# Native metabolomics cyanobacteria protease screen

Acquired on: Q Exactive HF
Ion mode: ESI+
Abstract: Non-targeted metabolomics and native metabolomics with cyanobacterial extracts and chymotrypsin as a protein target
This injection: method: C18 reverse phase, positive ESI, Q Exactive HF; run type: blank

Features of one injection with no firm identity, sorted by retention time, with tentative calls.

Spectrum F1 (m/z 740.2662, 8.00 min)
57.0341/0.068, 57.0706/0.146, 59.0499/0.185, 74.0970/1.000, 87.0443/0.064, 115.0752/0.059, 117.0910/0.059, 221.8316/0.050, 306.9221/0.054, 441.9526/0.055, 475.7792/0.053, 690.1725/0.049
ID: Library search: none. No confident formula. By mass alone: 87.0443 C4H7O2+, 74.0970 C4H12N+, 59.0499 C3H7O+, 57.0706 C4H9+, 57.0341 C3H5O+.

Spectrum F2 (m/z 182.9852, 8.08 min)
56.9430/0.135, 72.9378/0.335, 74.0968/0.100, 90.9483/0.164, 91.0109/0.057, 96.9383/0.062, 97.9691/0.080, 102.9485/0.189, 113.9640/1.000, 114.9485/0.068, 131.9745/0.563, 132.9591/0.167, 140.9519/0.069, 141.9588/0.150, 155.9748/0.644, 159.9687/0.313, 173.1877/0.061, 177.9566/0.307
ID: Reads as inorganic or metal-containing ion. Confidence 0.80.

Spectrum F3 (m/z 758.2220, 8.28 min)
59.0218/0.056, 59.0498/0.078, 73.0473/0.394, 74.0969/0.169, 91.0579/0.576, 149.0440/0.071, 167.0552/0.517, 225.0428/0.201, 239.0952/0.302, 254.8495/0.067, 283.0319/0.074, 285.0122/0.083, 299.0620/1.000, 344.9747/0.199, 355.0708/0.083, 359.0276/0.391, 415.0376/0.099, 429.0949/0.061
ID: Reads as siloxane background ion. Confidence 0.95.

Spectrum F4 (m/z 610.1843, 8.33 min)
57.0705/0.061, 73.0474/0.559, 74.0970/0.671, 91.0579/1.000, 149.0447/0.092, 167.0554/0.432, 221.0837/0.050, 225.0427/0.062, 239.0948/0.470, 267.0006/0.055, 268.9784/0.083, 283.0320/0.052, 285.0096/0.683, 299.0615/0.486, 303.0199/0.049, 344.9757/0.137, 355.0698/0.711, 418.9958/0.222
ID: Reads as siloxane background ion. Confidence 0.95.

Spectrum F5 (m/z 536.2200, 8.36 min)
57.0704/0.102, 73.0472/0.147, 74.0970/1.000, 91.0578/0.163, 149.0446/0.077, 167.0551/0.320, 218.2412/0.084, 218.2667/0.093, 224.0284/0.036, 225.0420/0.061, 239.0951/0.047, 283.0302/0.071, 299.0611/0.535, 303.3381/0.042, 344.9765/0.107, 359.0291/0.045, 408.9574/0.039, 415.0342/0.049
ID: Reads as siloxane background ion. Confidence 0.95.

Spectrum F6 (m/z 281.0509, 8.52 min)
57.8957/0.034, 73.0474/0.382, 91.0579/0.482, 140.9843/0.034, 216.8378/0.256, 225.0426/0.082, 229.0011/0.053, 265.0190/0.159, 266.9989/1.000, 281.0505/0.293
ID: Reads as siloxane background ion. Confidence 0.95.

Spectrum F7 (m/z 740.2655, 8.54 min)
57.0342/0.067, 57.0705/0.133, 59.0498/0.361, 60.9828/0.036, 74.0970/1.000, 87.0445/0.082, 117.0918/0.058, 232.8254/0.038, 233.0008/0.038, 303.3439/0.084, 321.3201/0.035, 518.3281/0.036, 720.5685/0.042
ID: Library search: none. Formula candidates: C27H52NO18P2+ (score 0.25, explains 75%); C32H48NNaO15P+ (score 0.15, explains 75%). By mass alone: 117.0918 C6H13O2+, 87.0445 C4H7O2+, 74.0970 C4H12N+, 59.0498 C3H7O+, 57.0705 C4H9+, 57.0342 C3H5O+.

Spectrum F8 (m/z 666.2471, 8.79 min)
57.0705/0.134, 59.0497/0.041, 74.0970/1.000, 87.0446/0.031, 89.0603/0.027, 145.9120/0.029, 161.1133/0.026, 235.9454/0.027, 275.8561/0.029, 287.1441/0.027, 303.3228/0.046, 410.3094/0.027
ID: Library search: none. No confident formula. By mass alone: 74.0970 C4H12N+, 57.0705 C4H9+.

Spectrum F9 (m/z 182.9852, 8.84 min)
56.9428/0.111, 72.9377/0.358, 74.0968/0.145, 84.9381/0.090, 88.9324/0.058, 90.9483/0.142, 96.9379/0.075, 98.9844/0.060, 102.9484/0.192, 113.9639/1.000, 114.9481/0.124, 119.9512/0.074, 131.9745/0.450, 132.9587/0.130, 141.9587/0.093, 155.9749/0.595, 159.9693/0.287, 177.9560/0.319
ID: Reads as inorganic or metal-containing ion. Confidence 0.80.

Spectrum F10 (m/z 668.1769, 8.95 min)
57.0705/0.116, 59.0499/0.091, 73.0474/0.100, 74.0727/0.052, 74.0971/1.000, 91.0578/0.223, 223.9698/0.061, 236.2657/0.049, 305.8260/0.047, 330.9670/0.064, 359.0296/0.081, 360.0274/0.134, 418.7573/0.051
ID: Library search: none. No confident formula. By mass alone: 74.0971 C4H12N+, 59.0499 C3H7O+, 57.0705 C4H9+.

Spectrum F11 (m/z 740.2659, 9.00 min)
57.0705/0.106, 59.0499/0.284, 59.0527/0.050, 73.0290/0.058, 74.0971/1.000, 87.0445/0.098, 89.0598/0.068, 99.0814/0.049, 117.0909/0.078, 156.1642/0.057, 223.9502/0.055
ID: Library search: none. No confident formula. By mass alone: 89.0598 C4H9O2+, 87.0445 C4H7O2+, 74.0971 C4H12N+, 73.0290 C3H5O2+, 59.0499 C3H7O+, 57.0705 C4H9+.

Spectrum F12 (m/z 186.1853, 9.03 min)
55.9890/0.028, 57.0705/0.103 = C4H9+, 70.0656/0.097 = C4H8N+, 72.9378/0.044, 88.0763/0.037 = C4H10NO+, 90.9481/0.039, 100.8705/0.032, 113.9641/0.031, 115.9114/0.033, 116.0707/0.140, 116.1066/0.037 = C6H14NO+, 130.1224/0.131 = C7H16NO+, 186.1854/1.000 = C11H24NO+ (precursor)
ID: Ion C11H24NO+, likely [M+H]+ of C11H23NO; structure open. Confidence 0.96.

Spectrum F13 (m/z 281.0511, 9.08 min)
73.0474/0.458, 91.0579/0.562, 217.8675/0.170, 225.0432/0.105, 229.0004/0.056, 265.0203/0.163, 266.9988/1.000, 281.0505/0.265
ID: Reads as siloxane background ion. Confidence 0.95.

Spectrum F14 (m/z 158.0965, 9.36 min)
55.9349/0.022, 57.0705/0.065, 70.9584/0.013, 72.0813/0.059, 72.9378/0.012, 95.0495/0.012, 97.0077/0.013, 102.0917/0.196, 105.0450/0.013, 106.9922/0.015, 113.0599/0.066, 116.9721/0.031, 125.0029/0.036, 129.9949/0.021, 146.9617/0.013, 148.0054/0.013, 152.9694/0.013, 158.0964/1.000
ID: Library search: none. No confident formula. By mass alone: 57.0705 C4H9+.

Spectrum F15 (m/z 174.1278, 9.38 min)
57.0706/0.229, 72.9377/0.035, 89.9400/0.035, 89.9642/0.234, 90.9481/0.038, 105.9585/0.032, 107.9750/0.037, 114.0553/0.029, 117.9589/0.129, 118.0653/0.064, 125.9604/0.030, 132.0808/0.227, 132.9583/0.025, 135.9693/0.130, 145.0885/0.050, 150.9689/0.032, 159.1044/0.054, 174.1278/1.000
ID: Ion formula C12H16N+; adduct and structure open.

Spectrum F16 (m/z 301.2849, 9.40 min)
57.0707/0.100 = C4H9+, 74.0970/1.000 = C4H12N+, 127.0856/0.050, 199.9238/0.047
ID: Best ion formula, uncertain: C17H37N2O2+. Confidence 0.79.

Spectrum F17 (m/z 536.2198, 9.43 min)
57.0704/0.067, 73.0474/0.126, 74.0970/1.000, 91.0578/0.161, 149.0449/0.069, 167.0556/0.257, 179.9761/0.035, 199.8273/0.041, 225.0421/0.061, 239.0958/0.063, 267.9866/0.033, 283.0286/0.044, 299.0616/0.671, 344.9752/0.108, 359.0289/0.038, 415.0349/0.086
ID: Reads as siloxane background ion. Confidence 0.95.

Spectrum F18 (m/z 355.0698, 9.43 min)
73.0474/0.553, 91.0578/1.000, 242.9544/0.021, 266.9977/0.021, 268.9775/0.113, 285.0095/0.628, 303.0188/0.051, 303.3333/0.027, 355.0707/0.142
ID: Reads as siloxane background ion. Confidence 0.95.

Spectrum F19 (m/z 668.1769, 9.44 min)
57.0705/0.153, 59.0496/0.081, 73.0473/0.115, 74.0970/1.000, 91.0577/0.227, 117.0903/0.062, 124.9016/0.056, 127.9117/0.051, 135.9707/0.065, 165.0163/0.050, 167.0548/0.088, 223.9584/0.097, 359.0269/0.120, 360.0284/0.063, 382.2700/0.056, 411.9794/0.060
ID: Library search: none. No confident formula. By mass alone: 74.0970 C4H12N+, 59.0496 C3H7O+, 57.0705 C4H9+.

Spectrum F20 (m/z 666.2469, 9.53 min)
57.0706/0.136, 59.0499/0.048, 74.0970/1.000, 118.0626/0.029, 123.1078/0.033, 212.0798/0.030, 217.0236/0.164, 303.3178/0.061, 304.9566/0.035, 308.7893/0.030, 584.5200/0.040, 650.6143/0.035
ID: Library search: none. No confident formula. By mass alone: 74.0970 C4H12N+, 57.0706 C4H9+.

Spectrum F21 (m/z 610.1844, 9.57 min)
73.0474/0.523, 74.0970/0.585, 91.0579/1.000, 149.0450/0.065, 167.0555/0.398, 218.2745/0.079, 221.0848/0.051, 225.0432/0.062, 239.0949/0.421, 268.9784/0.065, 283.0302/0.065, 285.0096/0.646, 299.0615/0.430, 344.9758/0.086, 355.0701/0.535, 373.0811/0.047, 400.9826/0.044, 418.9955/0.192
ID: Reads as siloxane background ion. Confidence 0.95.

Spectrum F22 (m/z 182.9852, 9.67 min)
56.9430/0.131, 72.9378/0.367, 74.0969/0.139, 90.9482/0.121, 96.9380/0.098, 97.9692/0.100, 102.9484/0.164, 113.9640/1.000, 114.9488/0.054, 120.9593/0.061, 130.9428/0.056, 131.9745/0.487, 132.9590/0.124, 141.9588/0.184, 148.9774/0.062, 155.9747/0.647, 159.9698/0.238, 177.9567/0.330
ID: Reads as inorganic or metal-containing ion. Confidence 0.80.

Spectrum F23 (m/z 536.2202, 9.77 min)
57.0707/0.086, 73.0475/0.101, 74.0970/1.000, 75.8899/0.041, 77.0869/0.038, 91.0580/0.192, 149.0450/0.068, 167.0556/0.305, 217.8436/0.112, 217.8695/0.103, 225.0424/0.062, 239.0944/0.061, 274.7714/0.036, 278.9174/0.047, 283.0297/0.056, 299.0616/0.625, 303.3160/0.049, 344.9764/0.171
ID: Reads as siloxane background ion. Confidence 0.95.

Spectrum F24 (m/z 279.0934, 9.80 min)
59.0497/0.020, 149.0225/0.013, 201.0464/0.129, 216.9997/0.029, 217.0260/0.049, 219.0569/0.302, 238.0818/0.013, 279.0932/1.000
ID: Best ion formula, uncertain: C18H16OP+.

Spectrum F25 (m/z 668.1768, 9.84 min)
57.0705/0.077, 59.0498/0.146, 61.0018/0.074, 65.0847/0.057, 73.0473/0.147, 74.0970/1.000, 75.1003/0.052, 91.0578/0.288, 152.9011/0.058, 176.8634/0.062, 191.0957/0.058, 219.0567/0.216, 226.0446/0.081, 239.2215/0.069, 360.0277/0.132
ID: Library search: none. No confident formula. By mass alone: 74.0970 C4H12N+, 59.0498 C3H7O+, 57.0705 C4H9+.
